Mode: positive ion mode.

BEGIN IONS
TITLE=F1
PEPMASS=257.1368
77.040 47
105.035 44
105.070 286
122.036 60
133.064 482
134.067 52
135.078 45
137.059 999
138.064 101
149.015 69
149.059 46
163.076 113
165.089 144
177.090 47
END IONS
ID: Tentatively 2-[4-(3-Hydroxypropyl)-2-methoxyphenoxy]-1,3-propanediol, COc1cc(CCCO)ccc1OC(CO)CO (C13H20O5, [M+H]+). (p = 0.62). RT 2.6 min.
Ranked candidates for C13H20O5 [M+H]+: 2-[4-(3-Hydroxypropyl)-2-methoxyphenoxy]-1,3-propanediol, COc1cc(CCCO)ccc1OC(CO)CO (62%) | other (38%)
Assigned peaks: 177.090 C11H13O2+ (C2H8O3 lost) | 163.076 C10H11O2+ (C3H10O3 lost) | 137.059 C8H9O2+ (C5H12O3 lost) | 133.064 C9H9O+ (C4H12O4 lost) | 105.070 C8H9+ (C5H12O5 lost) | 105.035 C7H5O+ (C6H16O4 lost)

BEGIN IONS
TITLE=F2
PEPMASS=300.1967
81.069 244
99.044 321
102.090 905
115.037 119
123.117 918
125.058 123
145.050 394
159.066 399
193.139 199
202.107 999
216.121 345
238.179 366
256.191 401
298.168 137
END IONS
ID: Reads as magnesium adduct ion (MgC12H31NO4Na+). (p = 0.56). RT 3.0 min.

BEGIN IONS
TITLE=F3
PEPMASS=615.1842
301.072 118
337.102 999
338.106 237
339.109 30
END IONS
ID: Tentative formulas, best first: C34H31O11+ 0.17; C27H35O16+ 0.08. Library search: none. RT 2.7 min.

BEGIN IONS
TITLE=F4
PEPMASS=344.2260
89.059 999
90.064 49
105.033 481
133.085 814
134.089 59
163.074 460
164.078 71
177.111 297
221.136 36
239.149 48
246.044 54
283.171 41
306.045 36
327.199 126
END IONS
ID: [M+NH4]+ of C14H30O8, probably heptaethylene glycol, OCCOCCOCCOCCOCCOCCOCCO. Class: Organooxygen compounds. (p = 0.87). RT 2.6 min.
Ranked candidates for C14H30O8 [M+NH4]+: heptaethylene glycol, OCCOCCOCCOCCOCCOCCOCCO (87%) | other (13%)
Assigned peaks: 327.199 C14H31O8+ (NH3 lost) | 239.149 C10H23O6+ (C4H11NO2 lost) | 177.111 C8H17O4+ (C6H17NO4 lost) | 163.074 C10H11O2+ (C4H23NO6 lost) | 133.085 C6H13O3+ | 105.033 C7H5O+ | 89.059 C4H9O2+

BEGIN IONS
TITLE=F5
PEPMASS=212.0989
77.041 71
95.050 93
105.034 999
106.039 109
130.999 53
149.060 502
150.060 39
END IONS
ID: [M+H]+ of C11H14O4, probably 2-(2-Hydroxyethoxy)ethyl benzoate, O=C(OCCOCCO)c1ccccc1. What was isolated is the M+1 isotope of that ion. (p = 0.71). RT 2.2 min.

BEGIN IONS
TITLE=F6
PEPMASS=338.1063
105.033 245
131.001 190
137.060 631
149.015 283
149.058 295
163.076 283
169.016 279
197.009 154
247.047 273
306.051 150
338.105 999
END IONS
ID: Tentatively Diethylene glycol dibenzoate, O=C(OCCOCCOC(=O)c1ccccc1)c1ccccc1 (C18H18O5, [M+Na]+). What was isolated is the M+1 isotope of that ion. (p = 0.54). RT 2.6 min.

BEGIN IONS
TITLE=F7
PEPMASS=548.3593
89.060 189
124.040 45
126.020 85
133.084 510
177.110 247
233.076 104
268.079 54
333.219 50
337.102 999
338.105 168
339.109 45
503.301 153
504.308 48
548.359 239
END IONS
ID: Tentative composition C24H54NO12+. This scan alone may not settle the call. RT 3.2 min.

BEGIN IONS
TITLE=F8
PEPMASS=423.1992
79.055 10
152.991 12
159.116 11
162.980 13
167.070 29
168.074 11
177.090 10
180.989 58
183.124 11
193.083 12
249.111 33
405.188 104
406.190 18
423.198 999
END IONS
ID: Tentatively 5,5'-Dimethoxysecoisolariciresinol, COc1cc(CC(CO)C(CO)Cc2cc(OC)c(O)c(OC)c2)cc(OC)c1O (C22H30O8, [M+H]+). Class: Dibenzylbutane lignans. This scan alone may not settle the call. (p = 0.50). RT 3.1 min.
Ranked candidates for C22H30O8 [M+H]+: 5,5'-Dimethoxysecoisolariciresinol, COc1cc(CC(CO)C(CO)Cc2cc(OC)c(O)c(OC)c2)cc(OC)c1O (50%) | COc1cc(CC(O)C(O)CC(O)CCc2cc(OC)c(O)c(OC)c2)ccc1O (4%) | other (46%)
Assigned peaks: 423.198 precursor | 405.188 C22H29O7+ (H2O lost) | 249.111 C14H17O4+ (C8H14O4 lost) | 177.090 C11H13O2+ | 167.070 C9H11O3+ | 159.116 C12H15+ | 79.055 C6H7+

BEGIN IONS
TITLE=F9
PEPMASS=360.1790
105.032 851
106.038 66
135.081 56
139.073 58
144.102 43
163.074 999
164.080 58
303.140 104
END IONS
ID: Tentatively Di(propylene glycol) dibenzoate, CC(COCC(C)OC(=O)c1ccccc1)OC(=O)c1ccccc1 (C20H22O5, [M+NH4]+). Class: Benzene and substituted derivatives. (p = 0.62). RT 2.7 min.
Ranked candidates for C20H22O5 [M+NH4]+: Di(propylene glycol) dibenzoate, CC(COCC(C)OC(=O)c1ccccc1)OC(=O)c1ccccc1 (62%) | 2-(2-benzoyloxypropoxy)propyl benzoate, CC(COC(=O)c1ccccc1)OCC(C)OC(=O)c1ccccc1 (14%) | 2-(1-benzoyloxypropan-2-yloxy)propyl benzoate, CC(COC(=O)c1ccccc1)OC(C)COC(=O)c1ccccc1 (6%) | 3-(3-benzoyloxypropoxy)propyl benzoate, O=C(OCCCOCCCOC(=O)c1ccccc1)c1ccccc1 (4%) | other (14%)
Assigned peaks: 163.074 C10H11O2+ (C10H15NO3 lost) | 135.081 C9H11O+ | 105.032 C7H5O+

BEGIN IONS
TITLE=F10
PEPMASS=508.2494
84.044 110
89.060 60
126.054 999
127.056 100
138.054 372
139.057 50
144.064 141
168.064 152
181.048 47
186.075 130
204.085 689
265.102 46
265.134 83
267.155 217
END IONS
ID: Tentative composition C26H38NO9+. (p = 0.59). RT 3.2 min.
Ranked candidates for C26H37NO9 [M+H]+: CC(=O)NC1C(OC2C(O)C(O)C3(C)CCC4c5ccc(O)cc5CCC4C23)OC(CO)C(O)C1O (27%) | CC(=O)NC1C(OC2C(O)C(O)C3C4CCc5cc(O)ccc5C4CCC23C)OC(CO)C(O)C1O (in silico) (4%) | CC(=O)NC1C(OC2C(O)C3C4CCc5cc(O)ccc5C4CCC3(C)C2O)OC(CO)C(O)C1O (in silico) (3%) | other (66%)
Assigned peaks: 265.102 C21H13+ | 204.085 C8H14NO5+ | 186.075 C8H12NO4+ | 181.048 C9H9O4+ | 168.064 C8H10NO3+ | 144.064 C6H10NO3+ | 138.054 C7H8NO2+ | 126.054 C6H8NO2+ | 89.060 C4H9O2+ | 84.044 C4H6NO+

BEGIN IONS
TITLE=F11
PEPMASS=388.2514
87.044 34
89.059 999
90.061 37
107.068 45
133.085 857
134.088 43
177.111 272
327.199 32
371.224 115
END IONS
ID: [M+NH4]+ of C16H34O9, probably Octaethylene glycol, OCCOCCOCCOCCOCCOCCOCCOCCO. Class: Organooxygen compounds. (p = 0.89). RT 2.8 min.
Ranked candidates for C16H34O9 [M+NH4]+: Octaethylene glycol, OCCOCCOCCOCCOCCOCCOCCOCCO (89%) | other (11%)
Assigned peaks: 371.224 C16H35O9+ (NH3 lost) | 177.111 C8H17O4+ | 133.085 C6H13O3+ | 89.059 C4H9O2+

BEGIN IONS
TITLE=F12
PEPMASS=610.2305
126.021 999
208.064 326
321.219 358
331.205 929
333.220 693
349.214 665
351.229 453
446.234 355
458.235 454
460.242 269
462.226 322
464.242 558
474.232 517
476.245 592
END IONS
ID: Tentative formulas, best first: C29H40NO11S+ 0.15. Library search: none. RT 2.4 min.

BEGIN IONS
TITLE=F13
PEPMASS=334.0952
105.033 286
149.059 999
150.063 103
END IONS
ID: No formula scored well. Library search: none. RT 2.1 min.

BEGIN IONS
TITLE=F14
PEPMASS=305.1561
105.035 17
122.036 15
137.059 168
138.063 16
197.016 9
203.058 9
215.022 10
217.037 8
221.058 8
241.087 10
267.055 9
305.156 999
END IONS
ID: [M+Na]+ of C12H26O7, probably Hexaethylene glycol, OCCOCCOCCOCCOCCOCCO. This ion alone may not settle the call. (p = 0.78). RT 2.0 min.
Assigned peaks: 305.156 precursor | 137.059 C8H9O2+ (C4H17NaO5 lost) | 105.035 C7H5O+

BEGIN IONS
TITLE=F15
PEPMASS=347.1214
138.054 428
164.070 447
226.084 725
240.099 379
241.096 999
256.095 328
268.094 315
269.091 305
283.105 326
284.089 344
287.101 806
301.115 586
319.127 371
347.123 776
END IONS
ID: C17H19N2O6+; most likely C17H18N2O6 as [M+H]+. No structure assigned. This scan alone may not settle the call. (p = 0.76). RT 2.8 min.
Assigned peaks: 347.123 precursor | 319.127 C16H19N2O5+ (CO lost) | 301.115 C16H17N2O4+ (CH2O2 lost) | 287.101 C15H15N2O4+ (C2H4O2 lost) | 284.089 C16H14NO4+ (CH5NO2 lost) | 269.091 C15H13N2O3+ (C2H6O3 lost) | 256.095 C15H14NO3+ (C2H5NO3 lost) | 241.096 C14H13N2O2+ (C3H6O4 lost) | 226.084 C14H12NO2+ (C3H7NO4 lost) | 164.070 C9H10NO2+ (C8H9NO4 lost) | 138.054 C7H8NO2+

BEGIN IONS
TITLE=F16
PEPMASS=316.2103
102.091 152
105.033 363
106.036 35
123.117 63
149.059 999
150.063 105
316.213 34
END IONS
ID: C16H30NO5+; most likely C16H29NO5 as [M+H]+. No structure assigned. This scan alone may not settle the call. (p = 0.84). RT 2.4 min.
Ranked candidates for C16H29NO5 [M+H]+: COC(=O)CCC(=O)OCCN1C(C)(C)CC(O)CC1(C)C (9%) | CC1(C)CC(OC(=O)CCCC(=O)O)CC(C)(C)N1CCO (in silico) (3%) | other (88%)
Assigned peaks: 316.213 precursor | 149.059 C9H9O2+ (C7H21NO3 lost) | 123.117 C9H15+ (C7H15NO5 lost) | 105.033 C7H5O+ | 102.091 C5H12NO+

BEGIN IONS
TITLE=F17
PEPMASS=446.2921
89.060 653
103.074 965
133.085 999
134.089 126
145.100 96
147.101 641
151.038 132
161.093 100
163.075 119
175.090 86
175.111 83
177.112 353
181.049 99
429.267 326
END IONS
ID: Tentatively nonaethylene glycol monomethyl ether, COCCOCCOCCOCCOCCOCCOCCOCCOCCO (C19H40O10, [M+NH4]+). Class: Organooxygen compounds. (p = 0.70). RT 3.3 min.
Ranked candidates for C19H40O10 [M+NH4]+: nonaethylene glycol monomethyl ether, COCCOCCOCCOCCOCCOCCOCCOCCOCCO (70%) | other (30%)
Assigned peaks: 429.267 C19H41O10+ (NH3 lost) | 181.049 C9H9O4+ | 177.112 C8H17O4+ | 175.111 C12H15O+ | 163.075 C10H11O2+ | 151.038 C8H7O3+ | 147.101 C7H15O3+ | 145.100 C11H13+ | 133.085 C6H13O3+ | 103.074 C5H11O2+ | 89.060 C4H9O2+

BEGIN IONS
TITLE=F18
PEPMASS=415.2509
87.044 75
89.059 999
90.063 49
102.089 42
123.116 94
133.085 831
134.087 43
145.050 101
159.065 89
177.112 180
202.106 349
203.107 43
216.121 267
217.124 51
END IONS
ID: [M+H]+ of C18H38O10, probably Nonaethylene glycol, OCCOCCOCCOCCOCCOCCOCCOCCOCCO. Class: Organooxygen compounds. (p = 0.85). RT 3.0 min.
Ranked candidates for C18H38O10 [M+H]+: Nonaethylene glycol, OCCOCCOCCOCCOCCOCCOCCOCCOCCO (85%) | other (15%)
Assigned peaks: 177.112 C8H17O4+ | 159.065 C7H11O4+ | 145.050 C6H9O4+ | 133.085 C6H13O3+ | 123.116 C9H15+ | 89.059 C4H9O2+ | 87.044 C4H7O2+

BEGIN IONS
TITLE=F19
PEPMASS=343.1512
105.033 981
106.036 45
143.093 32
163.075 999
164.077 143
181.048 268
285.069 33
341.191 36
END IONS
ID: Tentatively Di(propylene glycol) dibenzoate, CC(COCC(C)OC(=O)c1ccccc1)OC(=O)c1ccccc1 (C20H22O5, [M+H]+). Class: Benzene and substituted derivatives. (p = 0.59). RT 2.9 min.
Ranked candidates for C20H22O5 [M+H]+: Di(propylene glycol) dibenzoate, CC(COCC(C)OC(=O)c1ccccc1)OC(=O)c1ccccc1 (59%) | 2-(2-benzoyloxypropoxy)propyl benzoate, CC(COC(=O)c1ccccc1)OCC(C)OC(=O)c1ccccc1 (11%) | 3-(3-benzoyloxypropoxy)propyl benzoate, O=C(OCCCOCCCOC(=O)c1ccccc1)c1ccccc1 (10%) | 2-(1-benzoyloxypropan-2-yloxy)propyl benzoate, CC(COC(=O)c1ccccc1)OC(C)COC(=O)c1ccccc1 (9%) | other (11%)
Assigned peaks: 181.048 C9H9O4+ (C11H14O lost) | 163.075 C10H11O2+ (C10H12O3 lost) | 105.033 C7H5O+

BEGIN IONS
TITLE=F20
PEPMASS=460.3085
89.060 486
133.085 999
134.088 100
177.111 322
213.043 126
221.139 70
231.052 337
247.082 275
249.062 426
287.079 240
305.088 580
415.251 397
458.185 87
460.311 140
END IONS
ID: Tentative composition C20H46NO10+. Class: Organooxygen compounds. (p = 0.70). RT 3.0 min.
Ranked candidates for C20H42O10 [M+NH4]+: PEG-10EO, CCOCCOCCOCCOCCOCCOCCOCCOCCOCCO (18%) | CCC(O)COCCOCCOCCOCCOCCOCCOCCOCCO (5%) | other (77%)
Assigned peaks: 460.311 precursor | 415.251 C18H39O10+ (C2H7N lost) | 247.082 C10H15O7+ | 221.139 C10H21O5+ | 177.111 C8H17O4+ | 133.085 C6H13O3+ | 89.060 C4H9O2+

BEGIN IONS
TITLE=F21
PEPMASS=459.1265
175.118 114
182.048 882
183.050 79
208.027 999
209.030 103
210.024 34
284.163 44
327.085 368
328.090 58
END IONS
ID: [M+H]+ of C16H22N6O8S, probably CSc1nc(NC(=O)NC(C(=O)O)C(C)O)c2ncn(C3OC(CO)C(O)C3O)c2n1. Class: Purine nucleosides. (p = 0.73). RT 2.8 min.
Ranked candidates for C16H22N6O8S [M+H]+: CSc1nc(NC(=O)NC(C(=O)O)C(C)O)c2ncn(C3OC(CO)C(O)C3O)c2n1 (73%) | other (27%)
Assigned peaks: 284.163 C13H22N3O4+ (C3HN3O4S lost) | 175.118 C6H15N4O2+

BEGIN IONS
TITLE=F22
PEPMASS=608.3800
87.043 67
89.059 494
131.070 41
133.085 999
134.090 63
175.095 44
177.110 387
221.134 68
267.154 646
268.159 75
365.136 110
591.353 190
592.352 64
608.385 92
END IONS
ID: [M+NH4]+ of C26H54O14, probably HO-PEG13-OH, OCCOCCOCCOCCOCCOCCOCCOCCOCCOCCOCCOCCOCCO. Class: Organooxygen compounds. (p = 0.72). RT 3.4 min.
Ranked candidates for C26H54O14 [M+NH4]+: HO-PEG13-OH, OCCOCCOCCOCCOCCOCCOCCOCCOCCOCCOCCOCCOCCO (72%) | other (28%)
Assigned peaks: 608.385 precursor | 592.352 C25H54NO14+ (CH4 lost) | 591.353 C26H55O14+ (NH3 lost) | 221.134 C17H17+ | 177.110 C8H17O4+ | 175.095 C8H15O4+ | 133.085 C6H13O3+ | 131.070 C6H11O3+ | 89.059 C4H9O2+ | 87.043 C4H7O2+

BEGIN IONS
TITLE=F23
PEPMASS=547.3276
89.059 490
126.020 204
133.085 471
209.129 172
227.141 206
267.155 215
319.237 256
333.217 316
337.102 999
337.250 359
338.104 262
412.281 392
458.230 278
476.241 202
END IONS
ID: Ion formula C24H51O13+; adduct and structure open. This scan alone may not settle the call. RT 3.3 min.

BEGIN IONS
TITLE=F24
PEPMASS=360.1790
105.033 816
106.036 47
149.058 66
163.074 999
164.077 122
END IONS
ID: Tentatively Di(propylene glycol) dibenzoate, CC(COCC(C)OC(=O)c1ccccc1)OC(=O)c1ccccc1 (C20H22O5, [M+NH4]+). Class: Benzene and substituted derivatives. (p = 0.63). RT 2.2 min.
Ranked candidates for C20H22O5 [M+NH4]+: Di(propylene glycol) dibenzoate, CC(COCC(C)OC(=O)c1ccccc1)OC(=O)c1ccccc1 (63%) | 2-(2-benzoyloxypropoxy)propyl benzoate, CC(COC(=O)c1ccccc1)OCC(C)OC(=O)c1ccccc1 (14%) | 2-(1-benzoyloxypropan-2-yloxy)propyl benzoate, CC(COC(=O)c1ccccc1)OC(C)COC(=O)c1ccccc1 (6%) | 3-(3-benzoyloxypropoxy)propyl benzoate, O=C(OCCCOCCCOC(=O)c1ccccc1)c1ccccc1 (4%) | other (13%)
Assigned peaks: 163.074 C10H11O2+ (C10H15NO3 lost) | 149.058 C9H9O2+ | 105.033 C7H5O+

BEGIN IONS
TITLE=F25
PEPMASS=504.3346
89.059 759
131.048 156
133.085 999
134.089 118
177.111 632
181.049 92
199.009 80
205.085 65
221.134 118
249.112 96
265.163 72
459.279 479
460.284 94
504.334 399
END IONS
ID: Tentative composition C22H50NO11+. (p = 0.65). RT 3.1 min.
Ranked candidates for C22H46O11 [M+NH4]+: CCOCCOCCOCCOCCOCCOCCOCCOCCOCCOCCO (30%) | other (70%)
Assigned peaks: 504.334 precursor | 459.279 C20H43O11+ (C2H7N lost) | 265.163 C12H25O6+ | 249.112 C14H17O4+ | 221.134 C17H17+ | 205.085 C12H13O3+ | 199.009 C4H7O9+ | 181.049 C9H9O4+ | 177.111 C8H17O4+ | 133.085 C6H13O3+ | 131.048 C9H7O+ | 89.059 C4H9O2+

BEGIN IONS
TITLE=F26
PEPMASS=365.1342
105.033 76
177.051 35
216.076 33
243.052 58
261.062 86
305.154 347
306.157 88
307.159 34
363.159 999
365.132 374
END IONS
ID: Tentative composition C20H22NaO5+. This ion alone may not settle the call. Much of the strong signal is not assigned to this ion. RT 2.7 min.

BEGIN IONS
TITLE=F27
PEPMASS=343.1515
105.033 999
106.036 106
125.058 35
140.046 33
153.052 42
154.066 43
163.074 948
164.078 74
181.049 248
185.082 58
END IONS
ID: Tentatively Di(propylene glycol) dibenzoate, CC(COCC(C)OC(=O)c1ccccc1)OC(=O)c1ccccc1 (C20H22O5, [M+H]+). Class: Benzene and substituted derivatives. (p = 0.59). RT 2.3 min.
Ranked candidates for C20H22O5 [M+H]+: Di(propylene glycol) dibenzoate, CC(COCC(C)OC(=O)c1ccccc1)OC(=O)c1ccccc1 (59%) | 2-(2-benzoyloxypropoxy)propyl benzoate, CC(COC(=O)c1ccccc1)OCC(C)OC(=O)c1ccccc1 (11%) | 3-(3-benzoyloxypropoxy)propyl benzoate, O=C(OCCCOCCCOC(=O)c1ccccc1)c1ccccc1 (10%) | 2-(1-benzoyloxypropan-2-yloxy)propyl benzoate, CC(COC(=O)c1ccccc1)OC(C)COC(=O)c1ccccc1 (9%) | other (11%)
Assigned peaks: 185.082 C9H13O4+ (C11H10O lost) | 181.049 C9H9O4+ (C11H14O lost) | 163.074 C10H11O2+ (C10H12O3 lost) | 105.033 C7H5O+

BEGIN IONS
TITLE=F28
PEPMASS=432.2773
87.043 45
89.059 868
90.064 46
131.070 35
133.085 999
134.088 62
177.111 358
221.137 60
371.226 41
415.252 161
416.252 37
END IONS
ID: [M+NH4]+ of C18H38O10, probably Nonaethylene glycol, OCCOCCOCCOCCOCCOCCOCCOCCOCCO. Class: Organooxygen compounds. (p = 0.88). RT 3.0 min.
Ranked candidates for C18H38O10 [M+NH4]+: Nonaethylene glycol, OCCOCCOCCOCCOCCOCCOCCOCCOCCO (88%) | other (12%)
Assigned peaks: 415.252 C18H39O10+ (NH3 lost) | 371.226 C16H35O9+ (C2H7NO lost) | 221.137 C10H21O5+ | 177.111 C8H17O4+ | 133.085 C6H13O3+ | 89.059 C4H9O2+ | 87.043 C4H7O2+

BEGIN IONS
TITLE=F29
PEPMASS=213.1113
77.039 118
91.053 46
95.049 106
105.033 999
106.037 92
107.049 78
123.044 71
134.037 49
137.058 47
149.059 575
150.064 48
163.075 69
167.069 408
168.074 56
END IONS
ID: C11H17O4+; most likely C11H16O4 as [M+H]+. No structure assigned. (p = 0.85). RT 2.5 min.
Ranked candidates for C11H16O4 [M+H]+: 4-(3-hydroxypropyl)-2,6-dimethoxyphenol, COc1cc(CCCO)cc(OC)c1O (11%) | 2-[2-hydroxyethoxy(phenyl)methoxy]ethanol, OCCOC(OCCO)c1ccccc1 (4%) | other (85%)
Assigned peaks: 167.069 C9H11O3+ (C2H6O lost) | 163.075 C10H11O2+ (CH6O2 lost) | 149.059 C9H9O2+ (C2H8O2 lost) | 137.058 C8H9O2+ (C3H8O2 lost) | 123.044 C7H7O2+ (C4H10O2 lost) | 107.049 C7H7O+ (C4H10O3 lost) | 105.033 C7H5O+ (C4H12O3 lost) | 95.049 C6H7O+ (C5H10O3 lost) | 91.053 C7H7+ (C4H10O4 lost) | 77.039 C6H5+ (C5H12O4 lost)

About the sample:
Source: Homo sapiens
Acquired on: maXis
Preparation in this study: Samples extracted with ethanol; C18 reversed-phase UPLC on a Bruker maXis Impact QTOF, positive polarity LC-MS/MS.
Clinical group: healthy late preterm infant
Material: feces
Method: C18 RP-UPLC maXis Impact positive mode
Accession: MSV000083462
